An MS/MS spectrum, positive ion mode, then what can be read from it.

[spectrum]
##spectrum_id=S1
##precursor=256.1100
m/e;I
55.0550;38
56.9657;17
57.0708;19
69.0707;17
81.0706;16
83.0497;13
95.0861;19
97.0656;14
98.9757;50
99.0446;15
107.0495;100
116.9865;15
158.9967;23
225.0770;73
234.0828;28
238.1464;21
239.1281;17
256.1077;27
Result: C13H19ClNO2+; most likely C13H18ClNO2 as [M+H]+. No structure assigned. A better scan would help confirm this. (p = 0.80). Eluted at 196 s.
Fragment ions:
- 55.0550 = C4H7+
- 57.0708 = C4H9+
- 69.0707 = C5H9+
- 81.0706 = C6H9+
- 83.0497 = C5H7O+
- 95.0861 = C7H11+
- 97.0656 = C6H9O+
- 99.0446 = C5H7O2+
- 107.0495 = C7H7O+
- 256.1077 = C13H19ClNO2+ (precursor)
Candidates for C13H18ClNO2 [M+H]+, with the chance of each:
- 0.10 hydroxybupropion, CC(NC(C)(C)CO)C(=O)c1cccc(Cl)c1
- 0.09 Radafaxine, CC1NC(C)(C)COC1(O)c1cccc(Cl)c1
- 0.81 none of these

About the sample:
Source given for the study: chemicals
MS platform: Q Exactive Plus
Setting: Bench surface
Dose: 10 uM
Material: phenylacetyl L-glutamine
Time: 45 min
Dataset: Swabbing Project Massive Documents data
Accession: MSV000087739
